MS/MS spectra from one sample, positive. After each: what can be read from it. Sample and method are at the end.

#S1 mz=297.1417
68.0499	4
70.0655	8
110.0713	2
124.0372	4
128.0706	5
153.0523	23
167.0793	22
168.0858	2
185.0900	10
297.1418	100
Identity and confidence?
Likely formula C12H22N2O5 ([M+Na]+, ion C12H22N2NaO5+). Elutes at 1.0 min.
Peaks: 68.0499 C4H6N+ | 70.0655 C4H8N+ | 124.0372 C4H7NNaO2+ (C8H15NO3 lost) | 128.0706 C6H10NO2+ (C6H12NNaO3 lost) | 153.0523 C6H10NaO3+ (C6H12N2O2 lost) | 167.0793 C6H12N2NaO2+ (C6H10O3 lost) | 168.0858 C5H14NO5+ (C7H8NNa lost) | 185.0900 C6H14N2NaO3+ (C6H8O2 lost) | 297.1418 precursor
Possible structures for C12H22N2O5 [M+Na]+ (probability): 0.17 COC(=O)C(N)CCCN(O)C(=O)C=C(C)CCO (in silico) | 0.83 none of these

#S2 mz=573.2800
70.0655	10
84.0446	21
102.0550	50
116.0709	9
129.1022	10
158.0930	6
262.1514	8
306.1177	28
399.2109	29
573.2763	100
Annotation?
Fragments with one fitting formula: 129.1022 C6H13N2O+, 116.0709 C5H10NO2+, 102.0550 C4H8NO2+, 84.0446 C4H6NO+, 70.0655 C4H8N+. Often a marker: 84.0446 (glutamate or glutamine fragment), 70.0655 (proline immonium); isomers are possible. No confident formula. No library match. Elutes at 1.0 min.

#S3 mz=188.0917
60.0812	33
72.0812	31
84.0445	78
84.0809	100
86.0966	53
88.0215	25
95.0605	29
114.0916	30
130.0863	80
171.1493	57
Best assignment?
Likely formula C8H13NO4 ([M+H]+, ion C8H14NO4+). Elutes at 1.0 min.
Peaks: 60.0812 C3H10N+ (C5H4O4 lost) | 72.0812 C4H10N+ (C4H4O4 lost) | 84.0445 C4H6NO+ (C4H8O3 lost) | 84.0809 C5H10N+ (C3H4O4 lost) | 86.0966 C5H12N+ (C3H2O4 lost) | 114.0916 C6H12NO+ (C2H2O3 lost) | 130.0863 C6H12NO2+ (C2H2O2 lost)

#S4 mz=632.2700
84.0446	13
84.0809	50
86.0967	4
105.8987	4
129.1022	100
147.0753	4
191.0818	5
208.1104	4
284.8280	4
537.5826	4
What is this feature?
Fragments with one fitting formula: 129.1022 C6H13N2O+, 84.0809 C5H10N+, 84.0446 C4H6NO+. Often a marker: 84.0809 (lysine or pipecolate immonium); isomers are possible. No confident formula. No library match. Elutes at 1.0 min.

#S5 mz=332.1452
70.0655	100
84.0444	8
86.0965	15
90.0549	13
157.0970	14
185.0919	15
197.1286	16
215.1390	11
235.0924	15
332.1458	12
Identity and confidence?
[M+H]+ of C13H21N3O7; a weak lead is Pro-Ser-Glu, O=C(O)CCC(NC(=O)C(CO)NC(=O)C1CCCN1)C(=O)O or something close to it. Elutes at 1.0 min.
Peaks: 70.0655 C4H8N+ | 84.0444 C4H6NO+ | 86.0965 C5H12N+ | 90.0549 C3H8NO2+ | 157.0970 C7H13N2O2+ (C6H9NO5 lost) | 185.0919 C8H13N2O3+ (C5H9NO4 lost) | 197.1286 C10H17N2O2+ (C3H5NO5 lost) | 215.1390 C10H19N2O3+ (C3H3NO4 lost) | 235.0924 C8H15N2O6+ (C5H7NO lost) | 332.1458 precursor
Possible structures for C13H21N3O7 [M+H]+ (probability): 0.64 Pro-Ser-Glu, O=C(O)CCC(NC(=O)C(CO)NC(=O)C1CCCN1)C(=O)O | 0.36 none of these

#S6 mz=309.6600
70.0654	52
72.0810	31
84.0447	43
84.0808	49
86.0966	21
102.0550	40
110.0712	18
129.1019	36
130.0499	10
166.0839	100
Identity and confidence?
Fragments with one fitting formula: 102.0550 C4H8NO2+, 86.0966 C5H12N+, 84.0808 C5H10N+, 84.0447 C4H6NO+, 72.0810 C4H10N+, 70.0654 C4H8N+. Often a marker: 86.0966 (leucine or isoleucine immonium), 84.0808 (lysine or pipecolate immonium), 84.0447 (glutamate or glutamine fragment); isomers are possible. No confident formula. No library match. Elutes at 1.0 min.

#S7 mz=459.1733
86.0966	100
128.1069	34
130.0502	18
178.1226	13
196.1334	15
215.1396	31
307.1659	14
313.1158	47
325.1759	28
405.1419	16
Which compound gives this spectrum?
Precursor loses 3 H2O to 405.1419, C6H10O4 to 313.1158. Fragments with one fitting formula: 130.0502 C5H8NO3+, 128.1069 C7H14NO+, 86.0966 C5H12N+. Often a marker: 86.0966 (leucine or isoleucine immonium); isomers are possible. Tentative formulas, best first: C21H28N2NaO8+, score 0.14. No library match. Elutes at 1.0 min.

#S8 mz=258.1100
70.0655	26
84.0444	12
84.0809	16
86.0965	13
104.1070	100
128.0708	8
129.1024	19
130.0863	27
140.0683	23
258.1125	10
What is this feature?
Tentative composition C8H21NO6P+. Class: Glycerophospholipids. Elutes at 1.0 min.
Peaks: 70.0655 C4H8N+ (C4H13O6P lost) | 84.0444 C4H6NO+ (C4H15O5P lost) | 84.0809 C5H10N+ (C3H11O6P lost) | 86.0965 C5H12N+ (C3H9O6P lost) | 104.1070 C5H14NO+ (C3H7O5P lost) | 128.0708 C6H10NO2+ (C2H11O4P lost) | 130.0863 C6H12NO2+ (C2H9O4P lost) | 258.1125 precursor

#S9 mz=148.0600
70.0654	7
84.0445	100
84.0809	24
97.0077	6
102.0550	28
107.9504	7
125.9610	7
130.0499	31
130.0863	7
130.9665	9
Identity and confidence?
[M+H]+ of C5H9NO4; probably glutamic acid, NC(CCC(=O)O)C(=O)O or a near isomer. Class: Carboxylic acids and derivatives. Elutes at 1.0 min.
Peaks: 70.0654 C4H8N+ (CH2O4 lost) | 84.0445 C4H6NO+ (CH2O2 + H2O lost) | 102.0550 C4H8NO2+ (CH2O2 lost) | 130.0499 C5H8NO3+ (H2O lost)
Possible structures for C5H9NO4 [M+H]+ (probability): 0.45 glutamic acid, NC(CCC(=O)O)C(=O)O | 0.55 none of these

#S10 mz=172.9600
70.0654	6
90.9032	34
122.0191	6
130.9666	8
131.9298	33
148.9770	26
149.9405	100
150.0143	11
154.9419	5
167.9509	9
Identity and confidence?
Reads as inorganic or metal-containing ion. Elutes at 1.0 min.

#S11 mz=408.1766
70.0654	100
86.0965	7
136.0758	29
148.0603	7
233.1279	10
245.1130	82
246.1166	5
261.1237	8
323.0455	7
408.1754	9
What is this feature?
[M+H]+ of C19H25N3O7; a weak lead is Tyr-Pro-Glu, NC(Cc1ccc(O)cc1)C(=O)N1CCCC1C(=O)NC(CCC(=O)O)C(=O)O or something close to it. Class: Polypeptides. Elutes at 1.0 min.
Peaks: 70.0654 C4H8N+ | 86.0965 C5H12N+ | 136.0758 C8H10NO+ | 148.0603 C5H10NO4+ | 233.1279 C13H17N2O2+ (C6H9NO5 lost) | 245.1130 C10H17N2O5+ (C9H9NO2 lost) | 261.1237 C14H17N2O3+ (C5H9NO4 lost) | 408.1754 precursor
Possible structures for C19H25N3O7 [M+H]+ (probability): 0.64 Tyr-Pro-Glu, NC(Cc1ccc(O)cc1)C(=O)N1CCCC1C(=O)NC(CCC(=O)O)C(=O)O | 0.36 none of these

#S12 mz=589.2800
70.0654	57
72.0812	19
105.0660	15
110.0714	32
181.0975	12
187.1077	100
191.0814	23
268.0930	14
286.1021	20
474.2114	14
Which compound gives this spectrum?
Likely formula C24H40N6O11 ([M+H]+, ion C24H41N6O11+). Elutes at 1.1 min.
Peaks: 70.0654 C4H8N+ | 72.0812 C4H10N+ | 105.0660 C3H9N2O2+ | 110.0714 C5H8N3+ | 181.0975 C9H13N2O2+ | 187.1077 C8H15N2O3+ | 191.0814 C10H11N2O2+ | 268.0930 C11H14N3O5+

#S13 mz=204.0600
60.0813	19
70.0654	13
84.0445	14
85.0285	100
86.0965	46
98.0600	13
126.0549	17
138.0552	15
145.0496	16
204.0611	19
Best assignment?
Fragments with one fitting formula: 138.0552 C7H8NO2+, 126.0549 C6H8NO2+. No confident formula. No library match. Elutes at 1.1 min.

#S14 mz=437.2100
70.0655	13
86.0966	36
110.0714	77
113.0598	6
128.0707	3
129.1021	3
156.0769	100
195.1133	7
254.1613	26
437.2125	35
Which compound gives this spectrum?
Fragments with one fitting formula: 156.0769 C6H10N3O2+, 113.0598 C6H9O2+, 110.0714 C5H8N3+, 86.0966 C5H12N+, 70.0655 C4H8N+. Often a marker: 110.0714 (histidine immonium), 86.0966 (leucine or isoleucine immonium); isomers are possible. No confident formula. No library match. Elutes at 1.1 min.

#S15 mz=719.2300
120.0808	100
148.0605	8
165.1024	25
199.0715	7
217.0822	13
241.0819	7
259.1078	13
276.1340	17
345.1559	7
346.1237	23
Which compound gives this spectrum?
[M+H]+ of C27H39N6O15P; a weak lead is NC(=O)CCC(NC(=O)C(N)Cc1ccccc1)C(=O)NC(COP(=O)(O)O)C(=O)NC(CCC(=O)O)C(=O)NC(CCC(=O)O)C(=O)O or something close to it. Class: Polypeptides. Elutes at 1.1 min.
Peaks: 120.0808 C8H10N+ | 148.0605 C5H10NO4+ | 165.1024 C9H13N2O+ | 199.0715 C8H11N2O4+ | 217.0822 C8H13N2O5+ | 276.1340 C14H18N3O3+
Possible structures for C27H39N6O15P [M+H]+ (probability): 0.26 NC(=O)CCC(NC(=O)C(N)Cc1ccccc1)C(=O)NC(COP(=O)(O)O)C(=O)NC(CCC(=O)O)C(=O)NC(CCC(=O)O)C(=O)O | 0.74 none of these

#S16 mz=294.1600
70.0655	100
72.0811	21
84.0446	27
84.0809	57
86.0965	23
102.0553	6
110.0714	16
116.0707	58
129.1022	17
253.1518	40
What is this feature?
Fragments with one fitting formula: 129.1022 C6H13N2O+, 110.0714 C5H8N3+, 102.0553 C4H8NO2+, 86.0965 C5H12N+, 84.0809 C5H10N+, 84.0446 C4H6NO+, 72.0811 C4H10N+, 70.0655 C4H8N+. Often a marker: 110.0714 (histidine immonium), 86.0965 (leucine or isoleucine immonium), 84.0809 (lysine or pipecolate immonium); isomers are possible. No confident formula. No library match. Elutes at 1.1 min.

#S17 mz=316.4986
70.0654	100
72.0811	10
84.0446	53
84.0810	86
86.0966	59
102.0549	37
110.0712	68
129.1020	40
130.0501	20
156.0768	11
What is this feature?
Fragments with one fitting formula: 110.0712 C5H8N3+, 102.0549 C4H8NO2+, 86.0966 C5H12N+, 84.0810 C5H10N+, 84.0446 C4H6NO+, 72.0811 C4H10N+, 70.0654 C4H8N+. Often a marker: 110.0712 (histidine immonium), 86.0966 (leucine or isoleucine immonium), 84.0810 (lysine or pipecolate immonium); isomers are possible. No confident formula. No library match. Elutes at 1.1 min.

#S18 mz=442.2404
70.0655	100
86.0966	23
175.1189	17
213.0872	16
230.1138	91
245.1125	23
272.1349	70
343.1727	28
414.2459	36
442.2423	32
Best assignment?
Precursor loses CO to 414.2459. Fragments with one fitting formula: 86.0966 C5H12N+, 70.0655 C4H8N+. Often a marker: 86.0966 (leucine or isoleucine immonium), 70.0655 (proline immonium); isomers are possible. No confident formula. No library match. Elutes at 1.1 min.

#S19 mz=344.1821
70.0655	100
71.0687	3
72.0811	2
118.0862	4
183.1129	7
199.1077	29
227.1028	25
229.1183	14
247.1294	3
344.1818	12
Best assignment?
[M+H]+ of C15H25N3O6; probably Pro-Glu-Val, CC(C)C(NC(=O)C(CCC(=O)O)NC(=O)C1CCCN1)C(=O)O or a near isomer. Class: Carboxylic acids and derivatives. Elutes at 1.1 min.
Peaks: 70.0655 C4H8N+ | 183.1129 C9H15N2O2+ (C6H11NO4 lost) | 199.1077 C9H15N2O3+ (C6H11NO3 lost) | 227.1028 C10H15N2O4+ (C5H11NO2 lost) | 229.1183 C10H17N2O4+ (C5H9NO2 lost) | 344.1818 precursor
Possible structures for C15H25N3O6 [M+H]+ (probability): 0.77 Pro-Glu-Val, CC(C)C(NC(=O)C(CCC(=O)O)NC(=O)C1CCCN1)C(=O)O | 0.23 none of these

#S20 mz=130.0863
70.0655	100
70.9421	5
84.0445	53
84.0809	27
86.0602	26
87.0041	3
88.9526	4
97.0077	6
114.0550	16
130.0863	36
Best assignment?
Likely formula C6H11NO2 ([M+H]+, ion C6H12NO2+). Elutes at 1.1 min.
Peaks: 70.0655 C4H8N+ (C2H4O2 lost) | 84.0445 C4H6NO+ (C2H6O lost) | 84.0809 C5H10N+ (CH2O2 lost) | 86.0602 C4H8NO+ (C2H4O lost) | 114.0550 C5H8NO2+ (CH4 lost) | 130.0863 precursor

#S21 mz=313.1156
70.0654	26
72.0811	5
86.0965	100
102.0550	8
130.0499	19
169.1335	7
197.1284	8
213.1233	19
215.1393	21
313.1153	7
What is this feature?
Precursor loses H3PO4 to 215.1393. Fragments with one fitting formula: 169.1335 C9H17N2O+, 130.0499 C5H8NO3+, 102.0550 C4H8NO2+, 86.0965 C5H12N+, 70.0654 C4H8N+. Often a marker: 86.0965 (leucine or isoleucine immonium), 70.0654 (proline immonium); isomers are possible. Tentative formulas, best first: C10H22N2O7P+, score 0.13. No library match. Elutes at 1.1 min.

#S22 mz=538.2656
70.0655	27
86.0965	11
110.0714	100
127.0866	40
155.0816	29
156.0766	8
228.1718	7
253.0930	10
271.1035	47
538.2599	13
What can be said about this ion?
Fragments with one fitting formula: 156.0766 C6H10N3O2+, 155.0816 C7H11N2O2+, 127.0866 C6H11N2O+, 110.0714 C5H8N3+, 86.0965 C5H12N+, 70.0655 C4H8N+. Often a marker: 110.0714 (histidine immonium), 70.0655 (proline immonium); isomers are possible. No confident formula. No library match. Elutes at 1.1 min.

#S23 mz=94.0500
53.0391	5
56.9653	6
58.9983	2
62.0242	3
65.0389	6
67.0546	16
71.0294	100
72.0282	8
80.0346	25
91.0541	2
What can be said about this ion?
Tentative composition C2H8NO3+. This ion alone may not settle the call. Some main peaks are unassigned, so the spectrum may be mixed. Elutes at 1.1 min.

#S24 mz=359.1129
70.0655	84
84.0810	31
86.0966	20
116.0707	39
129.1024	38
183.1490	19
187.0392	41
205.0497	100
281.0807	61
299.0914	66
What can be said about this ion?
Precursor loses C2H4O2 to 299.0914. Fragments with one fitting formula: 129.1024 C6H13N2O+, 116.0707 C5H10NO2+, 86.0966 C5H12N+, 84.0810 C5H10N+, 70.0655 C4H8N+. Often a marker: 86.0966 (leucine or isoleucine immonium), 84.0810 (lysine or pipecolate immonium), 70.0655 (proline immonium); isomers are possible. Tentative formulas, best first: C12H19N6O5S+, score 0.17. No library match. Elutes at 1.1 min.

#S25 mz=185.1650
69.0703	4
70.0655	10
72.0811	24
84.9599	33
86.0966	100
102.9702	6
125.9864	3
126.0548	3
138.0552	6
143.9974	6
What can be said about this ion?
Tentative composition C10H21N2O+. The call may need more than this one scan. Elutes at 1.2 min.
Peaks: 70.0655 C4H8N+ (C6H13NO lost) | 72.0811 C4H10N+ (C6H11NO lost) | 86.0966 C5H12N+ (C5H9NO lost)

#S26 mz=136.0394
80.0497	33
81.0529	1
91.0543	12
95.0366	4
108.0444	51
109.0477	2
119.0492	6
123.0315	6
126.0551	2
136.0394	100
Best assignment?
[M+H-H2O]+ of C7H7NO3; probably 5-Aminosalicylic acid, Nc1ccc(O)c(C(=O)O)c1 or a near isomer. Class: Benzene and substituted derivatives. Elutes at 1.2 min.
Peaks: 80.0497 C5H6N+ (C2O2 lost) | 108.0444 C6H6NO+ (CO lost) | 123.0315 C6H5NO2+• | 136.0394 precursor
Possible structures for C7H7NO3 [M+H-H2O]+ (probability): 0.45 5-Aminosalicylic acid, Nc1ccc(O)c(C(=O)O)c1 | 0.55 none of these

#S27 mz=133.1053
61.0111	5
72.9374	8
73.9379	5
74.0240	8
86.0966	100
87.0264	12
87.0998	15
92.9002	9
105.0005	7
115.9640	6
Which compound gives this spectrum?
Likely formula C6H13NO2 ([M+H]+, ion C6H14NO2+). Class: Carboxylic acids and derivatives. The selected precursor is its M+1 isotope peak. Elutes at 1.2 min.

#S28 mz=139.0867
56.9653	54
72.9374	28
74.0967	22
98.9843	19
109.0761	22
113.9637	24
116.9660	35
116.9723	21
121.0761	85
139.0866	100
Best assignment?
Likely formula C7H10N2O ([M+H]+, ion C7H11N2O+). Elutes at 1.2 min.

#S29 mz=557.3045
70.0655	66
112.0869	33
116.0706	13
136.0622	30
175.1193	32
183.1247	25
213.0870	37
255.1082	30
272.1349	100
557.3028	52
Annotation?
Fragments with one fitting formula: 116.0706 C5H10NO2+, 112.0869 C5H10N3+, 70.0655 C4H8N+. Often a marker: 70.0655 (proline immonium); isomers are possible. No confident formula. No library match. Elutes at 1.2 min.

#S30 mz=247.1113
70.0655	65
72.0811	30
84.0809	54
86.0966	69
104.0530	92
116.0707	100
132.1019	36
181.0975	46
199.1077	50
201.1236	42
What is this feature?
[M+H]+ of C10H18N2O3S; a weak lead is Methionylproline, CSCCC(N)C(=O)N1CCCC1C(=O)O or something close to it. Class: Carboxylic acids and derivatives. Elutes at 1.2 min.
Peaks: 70.0655 C4H8N+ (C6H11NO3S lost) | 72.0811 C4H10N+ (C6H9NO3S lost) | 84.0809 C5H10N+ (C5H9NO3S lost) | 86.0966 C5H12N+ (C5H7NO3S lost) | 104.0530 C4H10NS+ (C6H9NO3 lost) | 116.0707 C5H10NO2+ (C5H9NOS lost) | 132.1019 C6H14NO2+ (C4H5NOS lost) | 181.0975 C9H13N2O2+ (CH6OS lost) | 199.1077 C9H15N2O3+ (CH4S lost) | 201.1236 C9H17N2O3+ (CH2S lost)
Possible structures for C10H18N2O3S [M+H]+ (probability): 0.68 Methionylproline, CSCCC(N)C(=O)N1CCCC1C(=O)O | 0.32 none of these

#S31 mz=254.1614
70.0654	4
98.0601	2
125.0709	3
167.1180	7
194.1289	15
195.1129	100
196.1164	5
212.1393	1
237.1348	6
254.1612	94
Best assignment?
[M+H]+ of C11H19N5O2; a weak lead is Verpacamide A, NC(N)=NCCCC1NC(=O)C2CCCN2C1=O or something close to it. Elutes at 1.2 min.
Peaks: 167.1180 C9H15N2O+ (C2H5N3O lost) | 194.1289 C10H16N3O+ (CH4N2O lost) | 195.1129 C10H15N2O2+ (CH5N3 lost) | 237.1348 C11H17N4O2+ (NH3 lost) | 254.1612 precursor
Possible structures for C11H19N5O2 [M+H]+ (probability): 0.60 Verpacamide A, NC(N)=NCCCC1NC(=O)C2CCCN2C1=O | 0.40 none of these

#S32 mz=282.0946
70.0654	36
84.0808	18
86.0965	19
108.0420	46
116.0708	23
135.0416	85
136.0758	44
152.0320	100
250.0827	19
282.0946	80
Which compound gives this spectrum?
Tentative composition C11H17NNaO6+. Elutes at 1.2 min.
Peaks: 70.0654 C4H8N+ | 84.0808 C5H10N+ (C6H7NaO6 lost) | 86.0965 C5H12N+ (C6H5NaO6 lost) | 108.0420 C4H7NNaO+ (C7H10O5 lost) | 116.0708 C5H10NO2+ (C6H7NaO4 lost) | 135.0416 C6H8NaO2+ (C5H9NO4 lost) | 136.0758 C8H10NO+ (C3H7NaO5 lost) | 152.0320 C5H7NNaO3+ (C6H10O3 lost) | 282.0946 precursor

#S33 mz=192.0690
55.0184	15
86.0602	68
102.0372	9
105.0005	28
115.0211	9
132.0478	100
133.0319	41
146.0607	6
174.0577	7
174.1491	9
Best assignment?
Likely 3-(2-acetamidoethylsulfanyl)propanoic acid, CC(=O)NCCSCCC(=O)O (C7H13NO3S, [M+H]+). Class: Carboxylic acids and derivatives. Elutes at 1.3 min.
Peaks: 55.0184 C3H3O+ (C4H11NO2S lost) | 86.0602 C4H8NO+ (*CCNC(C)=O) | 102.0372 C4H8NS+ (C3H6O3 lost) | 105.0005 C3H5O2S+ (C4H9NO lost) | 115.0211 C5H7OS+ (C2H7NO2 lost) | 132.0478 C5H10NOS+ (*CSCCNC(C)=O) | 133.0319 C5H9O2S+ (*CCSCCC(=O)O) | 174.0577 C7H12NO2S+ (H2O lost)
Possible structures for C7H13NO3S [M+H]+ (probability): 0.73 3-(2-acetamidoethylsulfanyl)propanoic acid, CC(=O)NCCSCCC(=O)O | 0.27 none of these

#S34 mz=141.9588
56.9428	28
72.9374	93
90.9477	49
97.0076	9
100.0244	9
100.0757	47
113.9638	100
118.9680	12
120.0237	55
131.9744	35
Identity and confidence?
Reads as inorganic or metal-containing ion. Elutes at 1.3 min.

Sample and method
Organism or sample type: Escherichia coli
Acquired on: Q Exactive
Preparation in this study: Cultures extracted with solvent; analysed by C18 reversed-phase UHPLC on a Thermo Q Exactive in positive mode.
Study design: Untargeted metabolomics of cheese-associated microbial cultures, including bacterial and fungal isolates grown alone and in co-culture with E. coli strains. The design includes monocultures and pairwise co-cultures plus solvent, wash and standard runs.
Method: C18 RP-UHPLC positive, Q Exactive
Title: cheese cultures - Jan 2018
Tags: cheese, bacteria, fungi, untargeted
